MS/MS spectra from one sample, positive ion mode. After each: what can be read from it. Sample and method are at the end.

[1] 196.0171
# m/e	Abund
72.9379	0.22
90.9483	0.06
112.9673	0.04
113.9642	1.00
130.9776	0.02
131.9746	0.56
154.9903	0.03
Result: Likely inorganic or metal-containing ion. Retention 617 s.

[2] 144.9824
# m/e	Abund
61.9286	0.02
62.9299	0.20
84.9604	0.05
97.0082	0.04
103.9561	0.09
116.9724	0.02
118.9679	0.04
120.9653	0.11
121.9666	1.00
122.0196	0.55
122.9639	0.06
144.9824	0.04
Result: Likely inorganic or metal-containing ion. Retention 618 s.

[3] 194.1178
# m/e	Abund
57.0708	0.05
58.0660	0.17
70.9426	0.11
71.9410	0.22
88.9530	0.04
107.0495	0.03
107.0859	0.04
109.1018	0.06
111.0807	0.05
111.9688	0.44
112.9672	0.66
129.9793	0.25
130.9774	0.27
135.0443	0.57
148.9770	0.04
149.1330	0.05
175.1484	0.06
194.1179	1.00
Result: Ion C11H16NO2+, likely [M]+ of C11H16NO2; structure open. Much of the strong signal is not assigned to this ion. Retention 618 s.

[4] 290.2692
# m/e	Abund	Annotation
56.0504	0.05	C3H6N+
56.0526	0.01
57.0706	0.04	C4H9+
58.0659	0.04	C3H8N+
71.0863	0.02	C5H11+
74.0608	0.07	C3H8NO+
84.0818	0.01
86.0606	0.01
88.0761	0.08	C4H10NO+
118.0866	0.03	C5H12NO2+
122.0814	0.07	C4H12NO3+
187.1784	0.01
242.2482	0.37	C15H32NO+ loss of CH4O2
242.8531	0.01
243.2519	0.05
250.1780	0.02
272.2590	0.03	C16H34NO2+ loss of H2O
290.2691	1.00	C16H36NO3+ (precursor)
Result: Tentatively N,N-bis(2-hydroxyethyl)dodecan-1-amine oxide, CCCCCCCCCCCC[N+]([O-])(CCO)CCO or a related isomer (C16H35NO3, [M+H]+). Class: Organonitrogen compounds. Retention 618 s.
Candidates for C16H35NO3 [M+H]+, with the chance of each: N,N-bis(2-hydroxyethyl)dodecan-1-amine oxide, CCCCCCCCCCCC[N+]([O-])(CCO)CCO 35%; none of these 65%

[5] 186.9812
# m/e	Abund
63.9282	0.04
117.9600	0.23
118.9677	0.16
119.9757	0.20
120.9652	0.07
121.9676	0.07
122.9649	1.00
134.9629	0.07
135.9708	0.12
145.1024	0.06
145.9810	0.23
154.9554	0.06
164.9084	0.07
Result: Likely inorganic or metal-containing ion. Retention 621 s.

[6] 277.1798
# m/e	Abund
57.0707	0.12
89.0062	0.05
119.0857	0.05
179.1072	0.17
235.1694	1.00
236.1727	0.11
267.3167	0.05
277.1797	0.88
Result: The ion is C17H25O3+. Retention 621 s.

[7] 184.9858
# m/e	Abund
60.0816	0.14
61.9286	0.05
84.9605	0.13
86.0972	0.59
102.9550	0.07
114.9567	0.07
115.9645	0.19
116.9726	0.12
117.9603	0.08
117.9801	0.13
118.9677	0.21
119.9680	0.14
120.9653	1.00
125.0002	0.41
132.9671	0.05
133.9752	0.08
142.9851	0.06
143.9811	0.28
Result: Likely inorganic or metal-containing ion. Retention 621 s.

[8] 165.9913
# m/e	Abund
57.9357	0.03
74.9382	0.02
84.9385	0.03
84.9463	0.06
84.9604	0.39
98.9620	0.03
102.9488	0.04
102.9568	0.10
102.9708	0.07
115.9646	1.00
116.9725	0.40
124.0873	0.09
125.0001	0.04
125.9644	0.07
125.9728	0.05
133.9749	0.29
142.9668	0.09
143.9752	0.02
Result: Likely inorganic or metal-containing ion. Retention 622 s.

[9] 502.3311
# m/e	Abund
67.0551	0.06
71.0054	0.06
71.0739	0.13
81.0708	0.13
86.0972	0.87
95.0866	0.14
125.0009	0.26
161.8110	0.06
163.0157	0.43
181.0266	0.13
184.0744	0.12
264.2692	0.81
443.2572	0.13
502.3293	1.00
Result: By mass alone: 95.0866 C7H11+, 86.0972 C5H12N+, 81.0708 C6H9+, 67.0551 C5H7+. Retention 622 s.

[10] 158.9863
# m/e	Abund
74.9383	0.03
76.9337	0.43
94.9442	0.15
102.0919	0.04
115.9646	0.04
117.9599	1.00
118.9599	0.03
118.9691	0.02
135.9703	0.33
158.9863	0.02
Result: Likely inorganic or metal-containing ion. Retention 623 s.

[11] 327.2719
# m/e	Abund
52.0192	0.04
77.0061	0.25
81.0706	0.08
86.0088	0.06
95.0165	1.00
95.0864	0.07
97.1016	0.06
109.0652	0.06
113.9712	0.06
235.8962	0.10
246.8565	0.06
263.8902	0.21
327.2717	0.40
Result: By mass alone: 109.0652 C7H9O+, 97.1016 C7H13+, 95.0864 C7H11+, 81.0706 C6H9+. Retention 624 s.

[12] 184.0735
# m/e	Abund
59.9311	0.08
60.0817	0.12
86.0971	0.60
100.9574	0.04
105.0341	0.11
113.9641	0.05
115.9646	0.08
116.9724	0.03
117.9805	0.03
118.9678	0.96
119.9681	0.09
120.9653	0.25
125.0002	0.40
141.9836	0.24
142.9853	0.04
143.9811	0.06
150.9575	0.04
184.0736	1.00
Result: The ion is C5H15NO4P+. Retention 626 s.

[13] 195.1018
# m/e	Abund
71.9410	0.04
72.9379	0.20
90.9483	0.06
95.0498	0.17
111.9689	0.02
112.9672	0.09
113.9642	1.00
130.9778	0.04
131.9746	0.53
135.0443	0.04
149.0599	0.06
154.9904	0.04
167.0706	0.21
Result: Ion formula probably C11H15O3+. Much of the strong signal is not assigned to this ion. Retention 626 s.

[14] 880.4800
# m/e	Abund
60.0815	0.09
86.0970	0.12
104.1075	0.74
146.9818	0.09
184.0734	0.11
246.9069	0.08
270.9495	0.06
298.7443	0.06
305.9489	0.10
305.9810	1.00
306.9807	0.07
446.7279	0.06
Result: By mass alone: 104.1075 C5H14NO+, 86.0970 C5H12N+, 60.0815 C3H10N+. Retention 627 s.

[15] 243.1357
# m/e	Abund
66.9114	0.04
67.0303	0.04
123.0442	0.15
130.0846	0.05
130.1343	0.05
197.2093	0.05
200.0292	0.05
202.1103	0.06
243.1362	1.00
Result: Ion formula probably C14H20NaO2+. Retention 632 s.

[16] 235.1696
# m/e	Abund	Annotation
57.0708	0.14	C4H9+
69.0704	0.02	C5H9+
81.0706	0.05	C6H9+
95.0861	0.06	C7H11+
109.1017	0.04	C8H13+
129.0596	0.02
135.1164	0.02
179.1072	0.22	C11H15O2+ loss of C4H8
195.0623	0.02
217.1964	0.04
235.1696	1.00	C15H23O2+ (precursor)
Result: Tentatively 3,5-Ditert-butyl-4-hydroxybenzaldehyde, CC(C)(C)c1cc(C=O)cc(C(C)(C)C)c1O or a related isomer (C15H22O2, [M+H]+). Retention 632 s.
Candidates for C15H22O2 [M+H]+, with the chance of each: 3,5-Ditert-butyl-4-hydroxybenzaldehyde, CC(C)(C)c1cc(C=O)cc(C(C)(C)C)c1O 48%; 3,5-Di-tert-butylsalicylaldehyde, CC(C)(C)c1cc(C=O)c(O)c(C(C)(C)C)c1 6%; none of these 46%

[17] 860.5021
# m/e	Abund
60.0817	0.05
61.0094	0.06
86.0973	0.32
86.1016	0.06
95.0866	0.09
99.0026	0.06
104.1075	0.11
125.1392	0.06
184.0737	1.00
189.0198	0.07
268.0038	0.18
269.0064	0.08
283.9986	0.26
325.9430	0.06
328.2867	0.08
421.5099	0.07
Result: By mass alone: 104.1075 C5H14NO+, 86.0973 C5H12N+. Retention 633 s.

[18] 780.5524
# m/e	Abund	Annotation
57.0708	0.02
60.0817	0.02
67.0550	0.02
81.0706	0.03
86.0971	0.27	C5H12N+
95.0862	0.04
125.0001	0.05	C2H6O4P+
146.9820	0.33
184.0736	1.00	C5H15NO4P+
597.4857	0.06
Result: Probably PC 36:5, C44H78NO8P, as [M+H]+. Retention 635 s.

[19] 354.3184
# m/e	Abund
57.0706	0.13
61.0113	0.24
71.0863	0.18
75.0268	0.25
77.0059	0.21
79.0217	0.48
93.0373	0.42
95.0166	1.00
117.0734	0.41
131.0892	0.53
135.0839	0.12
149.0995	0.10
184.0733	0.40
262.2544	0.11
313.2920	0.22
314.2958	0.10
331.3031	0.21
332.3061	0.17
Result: By mass alone: 71.0863 C5H11+, 57.0706 C4H9+. Retention 640 s.

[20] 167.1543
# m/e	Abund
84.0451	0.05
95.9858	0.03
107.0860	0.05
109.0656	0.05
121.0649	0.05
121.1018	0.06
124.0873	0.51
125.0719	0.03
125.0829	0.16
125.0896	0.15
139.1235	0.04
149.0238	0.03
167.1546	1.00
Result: By mass alone: 139.1235 C8H15N2+, 121.1018 C9H13+, 107.0860 C8H11+. Retention 644 s.

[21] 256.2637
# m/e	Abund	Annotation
57.0706	0.02	C4H9+
65.9607	0.02
71.0864	0.03	C5H11+
76.9603	0.02
88.0763	0.11	C4H10NO+
91.9198	0.03
102.0919	0.07	C5H12NO+
144.1387	0.02	C8H18NO+
256.2640	1.00	C16H34NO+ (precursor)
Result: Tentatively 4-Dodecylmorpholine, CCCCCCCCCCCCN1CCOCC1 or a related isomer (C16H33NO, [M+H]+). Class: Organonitrogen compounds. Retention 646 s.
Candidates, with the chance of each: 4-Dodecylmorpholine, CCCCCCCCCCCCN1CCOCC1 as [M+H]+ 55%; Lauryldiethanolamine, CCCCCCCCCCCCN(CCO)CCO as [M+H-H2O]+ 13%; none of these 32%

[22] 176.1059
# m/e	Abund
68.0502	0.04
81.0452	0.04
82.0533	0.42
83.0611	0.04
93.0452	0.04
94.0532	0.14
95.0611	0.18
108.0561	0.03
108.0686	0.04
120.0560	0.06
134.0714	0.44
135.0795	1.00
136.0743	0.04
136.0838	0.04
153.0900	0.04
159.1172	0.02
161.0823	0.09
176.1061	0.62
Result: By mass alone: 134.0714 C7H8N3+, 120.0560 C6H6N3+. Retention 647 s.

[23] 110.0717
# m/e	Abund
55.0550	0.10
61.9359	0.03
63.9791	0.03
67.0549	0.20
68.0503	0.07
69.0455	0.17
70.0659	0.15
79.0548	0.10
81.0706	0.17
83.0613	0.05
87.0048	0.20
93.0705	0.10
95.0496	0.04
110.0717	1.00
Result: The ion is C5H8N3+. Retention 647 s.

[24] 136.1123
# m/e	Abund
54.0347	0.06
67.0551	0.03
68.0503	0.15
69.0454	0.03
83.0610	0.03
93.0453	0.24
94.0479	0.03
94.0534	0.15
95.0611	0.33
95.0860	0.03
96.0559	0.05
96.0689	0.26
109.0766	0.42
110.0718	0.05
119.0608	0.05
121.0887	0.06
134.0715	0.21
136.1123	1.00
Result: Ion formula probably C9H14N+. Retention 648 s.

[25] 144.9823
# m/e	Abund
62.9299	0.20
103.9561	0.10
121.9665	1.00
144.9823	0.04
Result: Likely inorganic or metal-containing ion. Retention 648 s.

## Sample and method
Acquired on: Q Exactive
Sample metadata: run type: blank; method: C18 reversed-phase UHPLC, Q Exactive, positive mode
Title: Lab Serum Samples - No Phree Kit 020520
